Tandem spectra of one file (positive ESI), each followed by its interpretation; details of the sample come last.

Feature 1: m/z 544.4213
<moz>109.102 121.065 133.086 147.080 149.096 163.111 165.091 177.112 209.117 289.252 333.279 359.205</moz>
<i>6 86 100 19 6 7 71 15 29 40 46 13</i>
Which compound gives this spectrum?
Low-mass fragments fit 133.086 C6H13O3+, 121.065 C8H9O+, 109.102 C8H13+. Possible markers: 133.086 (polyethylene glycol unit). RT 392 s.

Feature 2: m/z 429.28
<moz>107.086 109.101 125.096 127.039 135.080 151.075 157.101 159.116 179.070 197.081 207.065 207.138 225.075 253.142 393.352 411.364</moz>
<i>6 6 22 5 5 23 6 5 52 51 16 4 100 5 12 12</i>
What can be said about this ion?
Low-mass fragments fit 157.101 C12H13+, 125.096 C8H13O+, 109.101 C8H13+, 107.086 C8H11+. RT 386 s.

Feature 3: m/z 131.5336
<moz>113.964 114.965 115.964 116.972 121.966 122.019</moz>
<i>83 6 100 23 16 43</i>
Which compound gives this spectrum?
Reads as inorganic or metal-containing ion. RT 373 s.

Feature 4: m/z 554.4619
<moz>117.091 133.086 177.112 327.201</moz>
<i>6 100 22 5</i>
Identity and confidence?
Low-mass fragments fit 133.086 C6H13O3+, 117.091 C6H13O2+. Possible markers: 133.086 (polyethylene glycol unit). RT 382 s.

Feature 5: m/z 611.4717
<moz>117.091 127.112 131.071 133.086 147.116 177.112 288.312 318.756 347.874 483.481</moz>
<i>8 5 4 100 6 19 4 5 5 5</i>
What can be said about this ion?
Low-mass fragments fit 147.116 C11H15+, 133.086 C6H13O3+, 127.112 C8H15O+, 117.091 C6H13O2+. Possible markers: 133.086 (polyethylene glycol unit). RT 373 s.

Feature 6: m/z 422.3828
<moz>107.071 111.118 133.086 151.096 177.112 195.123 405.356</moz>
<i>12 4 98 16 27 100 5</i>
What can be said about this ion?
Low-mass fragments fit 133.086 C6H13O3+, 107.071 C4H11O3+. Possible markers: 133.086 (polyethylene glycol unit). RT 385 s.

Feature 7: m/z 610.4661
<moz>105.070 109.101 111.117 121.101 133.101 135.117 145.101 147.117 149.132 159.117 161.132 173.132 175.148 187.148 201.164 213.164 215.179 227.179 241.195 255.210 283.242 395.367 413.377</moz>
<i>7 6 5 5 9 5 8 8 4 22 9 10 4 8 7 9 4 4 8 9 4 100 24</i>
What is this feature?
Low-mass fragments fit 173.132 C13H17+, 161.132 C12H17+, 159.117 C12H15+, 147.117 C11H15+, 145.101 C11H13+, 133.101 C10H13+, 111.117 C8H15+, 109.101 C8H13+, 105.070 C8H9+. RT 395 s.

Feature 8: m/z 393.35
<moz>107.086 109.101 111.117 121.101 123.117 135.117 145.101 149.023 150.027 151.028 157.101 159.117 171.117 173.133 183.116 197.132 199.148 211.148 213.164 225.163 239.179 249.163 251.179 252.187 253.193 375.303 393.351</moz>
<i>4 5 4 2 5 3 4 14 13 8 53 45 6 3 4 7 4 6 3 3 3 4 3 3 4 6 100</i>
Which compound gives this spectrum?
Low-mass fragments fit 173.133 C13H17+, 171.117 C13H15+, 159.117 C12H15+, 157.101 C12H13+, 145.101 C11H13+, 123.117 C9H15+, 111.117 C8H15+, 109.101 C8H13+, 107.086 C8H11+. RT 388 s.

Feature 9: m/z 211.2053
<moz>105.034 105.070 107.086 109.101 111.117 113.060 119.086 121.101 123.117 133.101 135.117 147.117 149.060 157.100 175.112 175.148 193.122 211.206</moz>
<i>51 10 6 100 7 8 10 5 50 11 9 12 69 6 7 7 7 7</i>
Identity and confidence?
Low-mass fragments fit 123.117 C9H15+, 111.117 C8H15+, 109.101 C8H13+. RT 379 s.

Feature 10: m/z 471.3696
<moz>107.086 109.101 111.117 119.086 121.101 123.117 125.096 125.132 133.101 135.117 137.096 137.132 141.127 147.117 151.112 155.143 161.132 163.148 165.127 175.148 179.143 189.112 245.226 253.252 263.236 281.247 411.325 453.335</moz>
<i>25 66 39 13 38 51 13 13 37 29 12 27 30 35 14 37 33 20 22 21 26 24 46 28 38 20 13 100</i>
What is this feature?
Low-mass fragments fit 163.148 C12H19+, 161.132 C12H17+, 155.143 C10H19O+, 151.112 C10H15O+, 147.117 C11H15+, 141.127 C9H17O+, 137.132 C10H17+, 137.096 C9H13O+, 135.117 C10H15+, 133.101 C10H13+, 125.132 C9H17+, 125.096 C8H13O+, 123.117 C9H15+, 119.086 C9H11+, 111.117 C8H15+, 109.101 C8H13+, 107.086 C8H11+. RT 401 s.

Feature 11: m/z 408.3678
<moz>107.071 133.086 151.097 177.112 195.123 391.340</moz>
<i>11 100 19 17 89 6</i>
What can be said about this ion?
Low-mass fragments fit 151.097 C6H15O4+, 133.086 C6H13O3+, 107.071 C4H11O3+. Possible markers: 133.086 (polyethylene glycol unit). RT 378 s.

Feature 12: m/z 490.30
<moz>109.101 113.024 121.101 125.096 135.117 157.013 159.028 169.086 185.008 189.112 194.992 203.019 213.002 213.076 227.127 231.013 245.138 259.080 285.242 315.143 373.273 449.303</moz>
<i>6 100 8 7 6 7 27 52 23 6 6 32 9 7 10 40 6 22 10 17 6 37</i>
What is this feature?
Low-mass fragments fit 157.013 C6H5O5+, 135.117 C10H15+, 125.096 C8H13O+, 113.024 C5H5O3+, 109.101 C8H13+. RT 397 s.

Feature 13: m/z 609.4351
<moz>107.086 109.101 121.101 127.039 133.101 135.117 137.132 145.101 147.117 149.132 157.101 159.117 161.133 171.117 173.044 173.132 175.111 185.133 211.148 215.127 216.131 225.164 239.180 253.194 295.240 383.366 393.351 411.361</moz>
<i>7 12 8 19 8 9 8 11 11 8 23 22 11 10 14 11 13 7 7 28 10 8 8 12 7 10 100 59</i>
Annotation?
Low-mass fragments fit 173.132 C13H17+, 171.117 C13H15+, 161.133 C12H17+, 159.117 C12H15+, 157.101 C12H13+, 149.132 C11H17+, 147.117 C11H15+, 145.101 C11H13+, 137.132 C10H17+, 135.117 C10H15+, 133.101 C10H13+, 127.039 C6H7O3+, 109.101 C8H13+, 107.086 C8H11+. RT 402 s.

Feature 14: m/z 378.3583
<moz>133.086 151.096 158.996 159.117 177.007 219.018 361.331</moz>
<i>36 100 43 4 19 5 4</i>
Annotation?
Low-mass fragments fit 151.096 C6H15O4+, 133.086 C6H13O3+. Possible markers: 133.086 (polyethylene glycol unit). RT 386 s.

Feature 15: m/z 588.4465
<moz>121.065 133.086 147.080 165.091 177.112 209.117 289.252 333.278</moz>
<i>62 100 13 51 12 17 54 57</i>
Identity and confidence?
Low-mass fragments fit 133.086 C6H13O3+, 121.065 C8H9O+. Possible markers: 133.086 (polyethylene glycol unit). RT 390 s.

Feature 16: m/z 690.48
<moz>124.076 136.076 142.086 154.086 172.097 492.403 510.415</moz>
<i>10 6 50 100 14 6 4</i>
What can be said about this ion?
Low-mass fragments fit 172.097 C8H14NO3+, 154.086 C8H12NO2+, 142.086 C7H12NO2+, 136.076 C8H10NO+, 124.076 C7H10NO+. RT 389 s.

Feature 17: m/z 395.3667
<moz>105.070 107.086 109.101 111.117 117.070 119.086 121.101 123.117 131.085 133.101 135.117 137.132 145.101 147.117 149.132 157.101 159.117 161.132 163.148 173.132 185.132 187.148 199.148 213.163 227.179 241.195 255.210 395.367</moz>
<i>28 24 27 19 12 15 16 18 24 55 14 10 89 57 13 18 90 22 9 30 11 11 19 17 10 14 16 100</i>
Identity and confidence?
Low-mass fragments fit 173.132 C13H17+, 163.148 C12H19+, 161.132 C12H17+, 159.117 C12H15+, 157.101 C12H13+, 149.132 C11H17+, 147.117 C11H15+, 145.101 C11H13+, 137.132 C10H17+, 135.117 C10H15+, 133.101 C10H13+, 131.085 C10H11+, 123.117 C9H15+, 119.086 C9H11+, 117.070 C9H9+, 111.117 C8H15+, 109.101 C8H13+, 107.086 C8H11+, 105.070 C8H9+. RT 384 s.

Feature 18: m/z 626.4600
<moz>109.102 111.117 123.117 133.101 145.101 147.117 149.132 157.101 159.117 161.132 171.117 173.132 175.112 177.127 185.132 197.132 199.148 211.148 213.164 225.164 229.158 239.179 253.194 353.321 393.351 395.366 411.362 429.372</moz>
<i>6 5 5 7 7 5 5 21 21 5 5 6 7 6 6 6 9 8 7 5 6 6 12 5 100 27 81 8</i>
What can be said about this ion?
Low-mass fragments fit 173.132 C13H17+, 171.117 C13H15+, 161.132 C12H17+, 159.117 C12H15+, 157.101 C12H13+, 147.117 C11H15+, 145.101 C11H13+, 133.101 C10H13+, 123.117 C9H15+, 109.102 C8H13+. RT 387 s.

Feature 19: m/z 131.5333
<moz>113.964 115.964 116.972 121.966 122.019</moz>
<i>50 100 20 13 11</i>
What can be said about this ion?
Reads as inorganic or metal-containing ion. RT 396 s.

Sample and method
Listed for the study as a whole: Homo sapiens, Felis catus
Acquired on: qExactive
This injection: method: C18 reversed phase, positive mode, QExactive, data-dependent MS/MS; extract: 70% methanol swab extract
Project: Fermentation Festival Samples GNPS
Tags: Fermentation
